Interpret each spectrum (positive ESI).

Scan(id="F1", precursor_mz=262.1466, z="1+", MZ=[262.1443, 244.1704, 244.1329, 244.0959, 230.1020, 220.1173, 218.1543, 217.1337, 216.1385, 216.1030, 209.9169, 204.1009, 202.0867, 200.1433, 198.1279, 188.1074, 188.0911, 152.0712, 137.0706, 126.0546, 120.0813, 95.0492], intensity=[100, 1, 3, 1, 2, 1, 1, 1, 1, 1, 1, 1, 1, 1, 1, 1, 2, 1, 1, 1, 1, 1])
Tentative composition C15H20NO3+. (p = 0.74). It comes off at 113 s.
Annotated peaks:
  95.0492: C6H7O+ (C9H13NO2 lost)
  120.0813: C8H10N+ (C7H10O3 lost)
  126.0546: C6H8NO2+ (C9H12O lost)
  152.0712: C8H10NO2+ (C7H10O lost)
  188.1074: C12H14NO+ (C3H6O2 lost)
  198.1279: C14H16N+ (CH2O2 + H2O lost)
  200.1433: C14H18N+ (CH2O3 lost)
  202.0867: C12H12NO2+ (C3H8O lost)
  204.1009: C12H14NO2+ (C3H6O lost)
  216.1030: C13H14NO2+ (C2H6O lost)
  216.1385: C14H18NO+ (CH2O2 lost)
  218.1543: C14H20NO+ (CO2 lost)
  244.1329: C15H18NO2+ (H2O lost)
  262.1443: C15H20NO3+ (precursor)

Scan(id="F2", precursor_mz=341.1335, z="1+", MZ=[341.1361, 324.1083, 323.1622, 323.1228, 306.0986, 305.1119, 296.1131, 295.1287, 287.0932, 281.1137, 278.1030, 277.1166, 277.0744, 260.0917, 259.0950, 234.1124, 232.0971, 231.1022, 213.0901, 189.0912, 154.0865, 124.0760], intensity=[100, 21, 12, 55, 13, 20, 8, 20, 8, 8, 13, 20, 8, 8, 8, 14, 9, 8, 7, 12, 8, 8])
Ion formula C15H21N2O7+; adduct and structure open. A better scan would help confirm this. (p = 0.98). It comes off at 120 s.
Annotated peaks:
  124.0760: C7H10NO+
  154.0865: C8H12NO2+ (C7H9NO5 lost)
  189.0912: C12H13O2+ (C3H8N2O5 lost)
  213.0901: C14H13O2+ (CH8N2O5 lost)
  231.1022: C14H15O3+ (CH6N2O4 lost)
  232.0971: C13H14NO3+ (C2H7NO4 lost)
  234.1124: C13H16NO3+ (C2H5NO4 lost)
  260.0917: C14H14NO4+ (CH7NO3 lost)
  278.1030: C14H16NO5+ (CH5NO2 lost)
  281.1137: C13H17N2O5+ (C2H4O2 lost)
  295.1287: C14H19N2O5+ (CH2O2 lost)
  296.1131: C14H18NO6+ (CH3NO lost)
  305.1119: C15H17N2O5+ (2 H2O lost)
  306.0986: C15H16NO6+ (H2O + NH3 lost)
  323.1228: C15H19N2O6+ (H2O lost)
  324.1083: C15H18NO7+ (NH3 lost)
  341.1361: C15H21N2O7+ (precursor)

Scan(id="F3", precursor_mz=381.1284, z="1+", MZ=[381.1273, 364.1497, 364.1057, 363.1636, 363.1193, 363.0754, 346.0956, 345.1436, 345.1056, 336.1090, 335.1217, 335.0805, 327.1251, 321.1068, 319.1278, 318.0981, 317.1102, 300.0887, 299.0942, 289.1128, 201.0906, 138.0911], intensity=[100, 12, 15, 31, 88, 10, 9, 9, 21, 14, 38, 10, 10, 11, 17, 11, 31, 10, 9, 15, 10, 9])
Mass differences fit H2O to 363.1193, CH2O2 to 335.1217, C2H4O2 to 321.1068. Formula: undetermined. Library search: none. It comes off at 118 s.

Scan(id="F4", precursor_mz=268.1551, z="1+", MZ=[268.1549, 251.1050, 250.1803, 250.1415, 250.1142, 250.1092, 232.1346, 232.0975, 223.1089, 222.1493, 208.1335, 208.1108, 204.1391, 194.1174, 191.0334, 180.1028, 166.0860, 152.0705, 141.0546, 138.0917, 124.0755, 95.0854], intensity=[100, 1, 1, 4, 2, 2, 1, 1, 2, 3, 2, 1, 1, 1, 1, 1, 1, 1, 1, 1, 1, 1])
Tentative composition C14H22NO4+. (p = 0.74). It comes off at 115 s.
Annotated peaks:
  95.0854: C7H11+ (C7H11NO4 lost)
  124.0755: C7H10NO+ (C7H12O3 lost)
  138.0917: C8H12NO+ (C6H10O3 lost)
  141.0546: C7H9O3+ (C7H13NO lost)
  152.0705: C8H10NO2+ (C6H12O2 lost)
  166.0860: C9H12NO2+ (C5H10O2 lost)
  180.1028: C10H14NO2+ (C4H8O2 lost)
  194.1174: C11H16NO2+ (C3H6O2 lost)
  204.1391: C13H18NO+ (CH2O2 + H2O lost)
  208.1335: C12H18NO2+ (C2H4O2 lost)
  222.1493: C13H20NO2+ (CH2O2 lost)
  268.1549: C14H22NO4+ (precursor)

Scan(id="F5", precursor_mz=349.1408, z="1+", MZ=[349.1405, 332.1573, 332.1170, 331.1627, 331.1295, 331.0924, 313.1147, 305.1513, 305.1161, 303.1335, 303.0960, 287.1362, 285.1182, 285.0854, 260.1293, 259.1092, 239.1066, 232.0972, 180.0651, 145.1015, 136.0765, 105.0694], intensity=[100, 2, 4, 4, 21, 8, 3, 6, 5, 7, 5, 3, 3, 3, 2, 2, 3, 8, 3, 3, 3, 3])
Tentative composition C17H21N2O6+. A better scan would help confirm this. (p = 0.76). It comes off at 120 s.
Annotated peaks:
  105.0694: C8H9+
  136.0765: C8H10NO+
  145.1015: C11H13+
  180.0651: C9H10NO3+ (C8H11NO3 lost)
  232.0972: C13H14NO3+ (C4H7NO3 lost)
  239.1066: C16H15O2+ (CH6N2O4 lost)
  259.1092: C14H15N2O3+ (C3H6O3 lost)
  260.1293: C15H18NO3+ (C2H3NO3 lost)
  303.0960: C15H15N2O5+ (C2H6O lost)
  303.1335: C16H19N2O4+ (CH2O2 lost)
  305.1513: C16H21N2O4+ (CO2 lost)
  331.1295: C17H19N2O5+ (H2O lost)
  349.1405: C17H21N2O6+ (precursor)

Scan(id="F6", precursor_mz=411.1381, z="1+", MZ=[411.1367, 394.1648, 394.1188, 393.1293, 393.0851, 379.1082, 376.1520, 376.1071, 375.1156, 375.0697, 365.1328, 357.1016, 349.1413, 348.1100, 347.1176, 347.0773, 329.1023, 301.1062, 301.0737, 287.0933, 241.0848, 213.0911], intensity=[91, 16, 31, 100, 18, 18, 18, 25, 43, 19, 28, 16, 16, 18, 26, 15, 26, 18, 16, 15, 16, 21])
Tentative composition C18H23N2O9+. A better scan would help confirm this. (p = 0.69). It comes off at 118 s.
Annotated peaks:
  213.0911: C14H13O2+ (C4H10N2O7 lost)
  241.0848: C15H13O3+ (C3H10N2O6 lost)
  301.1062: C17H17O5+ (CH6N2O4 lost)
  347.0773: C17H15O8+ (CH8N2O lost)
  349.1413: C17H21N2O6+ (CH2O3 lost)
  365.1328: C17H21N2O7+ (CH2O2 lost)
  393.1293: C18H21N2O8+ (H2O lost)
  411.1367: C18H23N2O9+ (precursor)

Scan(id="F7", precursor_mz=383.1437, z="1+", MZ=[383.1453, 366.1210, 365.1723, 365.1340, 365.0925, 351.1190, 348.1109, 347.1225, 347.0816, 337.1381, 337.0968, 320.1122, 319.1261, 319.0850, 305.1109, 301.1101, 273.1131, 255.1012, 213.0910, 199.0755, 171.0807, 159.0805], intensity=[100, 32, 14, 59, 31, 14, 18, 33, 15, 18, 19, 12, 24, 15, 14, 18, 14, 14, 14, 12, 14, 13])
Tentative composition C17H23N2O8+. (p = 0.65). It comes off at 120 s.
Annotated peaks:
  159.0805: C11H11O+
  171.0807: C12H11O+
  199.0755: C13H11O2+ (C4H12N2O6 lost)
  213.0910: C14H13O2+ (C3H10N2O6 lost)
  255.1012: C16H15O3+ (CH8N2O5 lost)
  273.1131: C16H17O4+ (CH6N2O4 lost)
  305.1109: C12H19NO8+•
  319.1261: C13H21NO8+•
  320.1122: C16H18NO6+ (CH5NO2 lost)
  337.1381: C16H21N2O6+ (CH2O2 lost)
  347.1225: C17H19N2O6+ (2 H2O lost)
  351.1190: C16H19N2O7+ (CH4O lost)
  365.1340: C17H21N2O7+ (H2O lost)
  383.1453: C17H23N2O8+ (precursor)

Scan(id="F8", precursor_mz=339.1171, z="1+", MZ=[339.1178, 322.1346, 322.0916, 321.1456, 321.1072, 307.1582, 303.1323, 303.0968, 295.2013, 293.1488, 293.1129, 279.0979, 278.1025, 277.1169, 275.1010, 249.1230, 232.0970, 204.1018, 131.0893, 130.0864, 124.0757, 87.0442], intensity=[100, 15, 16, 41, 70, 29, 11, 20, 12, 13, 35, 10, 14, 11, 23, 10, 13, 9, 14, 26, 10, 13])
Tentative composition C15H19N2O7+. (p = 0.65). It comes off at 120 s.
Annotated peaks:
  87.0442: C4H7O2+
  124.0757: C7H10NO+
  130.0864: C6H12NO2+
  204.1018: C12H14NO2+ (C3H5NO5 lost)
  232.0970: C13H14NO3+ (C2H5NO4 lost)
  249.1230: C13H17N2O3+ (C2H2O4 lost)
  275.1010: C11H17NO7+•
  277.1169: C14H17N2O4+ (CH2O3 lost)
  278.1025: C14H16NO5+ (CH3NO2 lost)
  279.0979: C13H15N2O5+ (C2H4O2 lost)
  293.1129: C14H17N2O5+ (CH2O2 lost)
  303.0968: C15H15N2O5+ (2 H2O lost)
  321.1072: C15H17N2O6+ (H2O lost)
  322.0916: C15H16NO7+ (NH3 lost)
  339.1178: C15H19N2O7+ (precursor)

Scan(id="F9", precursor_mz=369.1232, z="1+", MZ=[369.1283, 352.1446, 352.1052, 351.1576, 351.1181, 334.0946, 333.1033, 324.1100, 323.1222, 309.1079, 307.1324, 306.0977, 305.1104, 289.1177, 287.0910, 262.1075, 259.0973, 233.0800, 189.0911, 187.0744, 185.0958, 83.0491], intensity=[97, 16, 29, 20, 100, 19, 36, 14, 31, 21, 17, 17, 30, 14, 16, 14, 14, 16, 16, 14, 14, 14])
Reads as metal adduct ion. (p = 0.52). It comes off at 112 s.

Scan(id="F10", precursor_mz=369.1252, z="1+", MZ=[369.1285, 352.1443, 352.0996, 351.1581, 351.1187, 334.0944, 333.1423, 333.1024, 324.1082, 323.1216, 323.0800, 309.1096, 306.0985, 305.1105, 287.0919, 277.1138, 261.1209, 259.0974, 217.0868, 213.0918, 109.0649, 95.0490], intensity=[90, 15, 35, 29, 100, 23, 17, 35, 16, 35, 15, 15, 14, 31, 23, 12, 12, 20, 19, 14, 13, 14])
Reads as metal adduct ion. (p = 0.54). It comes off at 118 s.

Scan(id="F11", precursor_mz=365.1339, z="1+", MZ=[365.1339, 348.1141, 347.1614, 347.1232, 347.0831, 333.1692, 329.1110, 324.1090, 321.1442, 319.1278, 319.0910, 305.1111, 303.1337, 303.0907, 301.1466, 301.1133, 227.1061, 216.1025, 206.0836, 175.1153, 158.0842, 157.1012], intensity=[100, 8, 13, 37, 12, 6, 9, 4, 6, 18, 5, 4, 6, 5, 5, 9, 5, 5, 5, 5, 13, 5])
Tentative composition C17H21N2O7+. (p = 0.65). It comes off at 117 s.
Annotated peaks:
  157.1012: C12H13+
  158.0842: C10H10N2+•
  206.0836: C14H10N2+•
  216.1025: C13H14NO2+ (C4H7NO5 lost)
  227.1061: C15H15O2+ (C2H6N2O5 lost)
  303.1337: C16H19N2O4+ (CH2O3 lost)
  319.0910: C15H15N2O6+ (C2H6O lost)
  319.1278: C16H19N2O5+ (CH2O2 lost)
  321.1442: C16H21N2O5+ (CO2 lost)
  324.1090: C15H18NO7+ (C2H3N lost)
  347.1232: C17H19N2O6+ (H2O lost)
  365.1339: C17H21N2O7+ (precursor)

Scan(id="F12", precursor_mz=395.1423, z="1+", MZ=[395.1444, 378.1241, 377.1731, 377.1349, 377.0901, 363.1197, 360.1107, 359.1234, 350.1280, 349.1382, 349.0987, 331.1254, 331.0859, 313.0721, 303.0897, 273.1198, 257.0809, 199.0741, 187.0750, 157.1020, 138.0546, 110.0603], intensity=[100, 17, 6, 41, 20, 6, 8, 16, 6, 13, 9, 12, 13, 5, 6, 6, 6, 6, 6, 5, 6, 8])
Tentative composition C16H24N2NaO8+. This ion alone may not settle the call. It comes off at 116 s.

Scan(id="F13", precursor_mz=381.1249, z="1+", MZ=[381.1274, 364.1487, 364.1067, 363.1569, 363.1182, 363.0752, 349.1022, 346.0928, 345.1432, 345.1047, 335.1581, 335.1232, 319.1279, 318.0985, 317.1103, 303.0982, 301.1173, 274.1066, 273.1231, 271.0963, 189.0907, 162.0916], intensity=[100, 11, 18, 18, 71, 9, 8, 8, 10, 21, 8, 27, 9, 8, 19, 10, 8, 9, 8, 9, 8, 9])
Mass differences fit 2 H2O to 345.1047, CH2O2 + H2O to 317.1103. Formula candidates: C12H26KN2O9+, score 0.35. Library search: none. It comes off at 115 s.

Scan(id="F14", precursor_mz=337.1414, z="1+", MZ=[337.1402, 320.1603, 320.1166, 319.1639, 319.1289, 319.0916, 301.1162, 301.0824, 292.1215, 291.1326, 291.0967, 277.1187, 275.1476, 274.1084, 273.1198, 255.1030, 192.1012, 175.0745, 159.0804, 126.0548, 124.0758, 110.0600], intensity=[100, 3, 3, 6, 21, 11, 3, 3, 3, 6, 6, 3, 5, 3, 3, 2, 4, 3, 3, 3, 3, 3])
Tentative composition C16H21N2O6+. A better scan would help confirm this. (p = 0.89). It comes off at 112 s.
Annotated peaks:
  110.0600: C6H8NO+
  124.0758: C7H10NO+
  126.0548: C6H8NO2+
  159.0804: C11H11O+ (C5H10N2O5 lost)
  175.0745: C11H11O2+ (C5H10N2O4 lost)
  192.1012: C11H14NO2+ (C5H7NO4 lost)
  273.1198: C12H19NO6+•
  274.1084: C15H16NO4+ (CH5NO2 lost)
  277.1187: C14H17N2O4+ (C2H4O2 lost)
  291.0967: C14H15N2O5+ (C2H6O lost)
  291.1326: C15H19N2O4+ (CH2O2 lost)
  319.1289: C16H19N2O5+ (H2O lost)
  337.1402: C16H21N2O6+ (precursor)

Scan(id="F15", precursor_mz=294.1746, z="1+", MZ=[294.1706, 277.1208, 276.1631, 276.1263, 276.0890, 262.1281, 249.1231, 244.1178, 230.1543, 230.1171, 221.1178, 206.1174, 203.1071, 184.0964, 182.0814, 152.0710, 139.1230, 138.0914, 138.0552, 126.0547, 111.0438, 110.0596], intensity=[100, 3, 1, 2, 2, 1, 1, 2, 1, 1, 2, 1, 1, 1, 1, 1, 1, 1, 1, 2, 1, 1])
Mass differences fit H2O to 276.1631. Fragments with one fitting formula: 139.1230 C8H15N2+. Formula: undetermined. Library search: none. It comes off at 113 s.

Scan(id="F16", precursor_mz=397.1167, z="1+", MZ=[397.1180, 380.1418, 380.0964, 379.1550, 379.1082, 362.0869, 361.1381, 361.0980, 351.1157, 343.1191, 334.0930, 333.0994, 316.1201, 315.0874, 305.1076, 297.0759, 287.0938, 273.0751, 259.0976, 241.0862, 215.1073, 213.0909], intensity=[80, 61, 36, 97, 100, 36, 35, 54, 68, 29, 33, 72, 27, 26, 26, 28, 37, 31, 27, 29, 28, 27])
Mass differences fit CH2O2 + H2O to 333.0994. Formula: undetermined. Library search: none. It comes off at 117 s.

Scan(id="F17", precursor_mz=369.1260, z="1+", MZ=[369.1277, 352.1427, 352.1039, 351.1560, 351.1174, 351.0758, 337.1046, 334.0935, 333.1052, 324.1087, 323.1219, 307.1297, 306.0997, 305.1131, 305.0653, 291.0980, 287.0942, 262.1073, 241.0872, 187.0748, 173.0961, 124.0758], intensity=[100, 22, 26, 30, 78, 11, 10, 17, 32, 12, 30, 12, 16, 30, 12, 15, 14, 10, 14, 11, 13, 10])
Reads as metal adduct ion. (p = 0.52). It comes off at 116 s.

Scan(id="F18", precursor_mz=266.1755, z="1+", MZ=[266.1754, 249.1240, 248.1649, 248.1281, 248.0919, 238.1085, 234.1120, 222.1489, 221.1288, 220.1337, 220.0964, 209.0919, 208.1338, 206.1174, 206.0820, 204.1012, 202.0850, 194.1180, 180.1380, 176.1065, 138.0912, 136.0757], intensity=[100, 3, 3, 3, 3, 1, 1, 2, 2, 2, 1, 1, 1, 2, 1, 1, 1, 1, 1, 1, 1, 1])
Tentative composition C15H24NO3+. (p = 0.85). It comes off at 116 s.
Annotated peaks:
  136.0757: C8H10NO+ (C7H14O2 lost)
  138.0912: C8H12NO+ (C7H12O2 lost)
  176.1065: C11H14NO+ (C4H10O2 lost)
  180.1380: C11H18NO+ (C4H6O2 lost)
  194.1180: C11H16NO2+ (C4H8O lost)
  204.1012: C12H14NO2+ (C3H10O lost)
  206.1174: C12H16NO2+ (C3H8O lost)
  208.1338: C12H18NO2+ (C3H6O lost)
  220.1337: C13H18NO2+ (C2H6O lost)
  222.1489: C13H20NO2+ (C2H4O lost)
  248.1649: C15H22NO2+ (H2O lost)
  266.1754: C15H24NO3+ (precursor)
Ranked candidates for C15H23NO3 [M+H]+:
  Etilefrine pivalate, CCNCC(O)c1cccc(OC(=O)C(C)(C)C)c1 (18%)
  something else (82%)

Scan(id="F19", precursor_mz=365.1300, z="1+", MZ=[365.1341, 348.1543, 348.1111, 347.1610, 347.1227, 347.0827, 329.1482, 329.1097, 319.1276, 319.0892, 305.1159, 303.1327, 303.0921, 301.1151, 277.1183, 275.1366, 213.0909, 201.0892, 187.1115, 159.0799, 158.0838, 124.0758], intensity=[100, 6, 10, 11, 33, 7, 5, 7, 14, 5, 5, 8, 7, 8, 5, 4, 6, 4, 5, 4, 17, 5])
Mass differences fit 2 H2O to 329.1097, C2H6O to 319.0892, CH2O2 + H2O to 301.1151. Fragments with one fitting formula: 124.0758 C7H10NO+. Formula: undetermined. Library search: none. It comes off at 120 s.

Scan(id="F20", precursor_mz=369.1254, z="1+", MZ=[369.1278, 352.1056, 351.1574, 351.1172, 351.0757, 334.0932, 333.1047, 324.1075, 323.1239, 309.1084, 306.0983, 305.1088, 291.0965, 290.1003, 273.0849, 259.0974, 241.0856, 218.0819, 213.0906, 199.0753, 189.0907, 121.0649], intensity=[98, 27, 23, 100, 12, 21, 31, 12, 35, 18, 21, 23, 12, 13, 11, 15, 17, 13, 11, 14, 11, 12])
Mass differences fit 2 H2O to 333.1047, CH2O2 + H2O to 305.1088. Fragments with one fitting formula: 121.0649 C8H9O+. Formula: undetermined. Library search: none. It comes off at 111 s.

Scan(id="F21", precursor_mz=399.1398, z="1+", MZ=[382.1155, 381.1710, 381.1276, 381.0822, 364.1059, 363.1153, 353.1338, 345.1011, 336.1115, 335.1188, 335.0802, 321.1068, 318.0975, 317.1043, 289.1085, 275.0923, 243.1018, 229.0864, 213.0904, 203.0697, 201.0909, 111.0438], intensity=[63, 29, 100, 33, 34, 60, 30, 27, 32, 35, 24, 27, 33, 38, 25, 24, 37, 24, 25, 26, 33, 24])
Mass differences fit CH2O2 to 353.1338. Formula: undetermined. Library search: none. It comes off at 118 s.

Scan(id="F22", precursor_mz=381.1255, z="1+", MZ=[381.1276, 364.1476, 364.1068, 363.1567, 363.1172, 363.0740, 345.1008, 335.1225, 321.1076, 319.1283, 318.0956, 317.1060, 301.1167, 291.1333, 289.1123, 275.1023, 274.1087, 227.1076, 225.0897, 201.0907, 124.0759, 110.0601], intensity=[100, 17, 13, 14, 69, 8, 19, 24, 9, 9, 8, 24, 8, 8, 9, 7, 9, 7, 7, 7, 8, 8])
Fragments with one fitting formula: 124.0759 C7H10NO+, 110.0601 C6H8NO+. Formula: undetermined. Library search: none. It comes off at 119 s.

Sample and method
Source given for the study: environmental samples
Acquired on: Q Exactive
Run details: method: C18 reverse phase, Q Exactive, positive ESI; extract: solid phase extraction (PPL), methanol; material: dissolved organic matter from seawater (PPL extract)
Dataset: Lab ETNP 2017 and 2018
Accession: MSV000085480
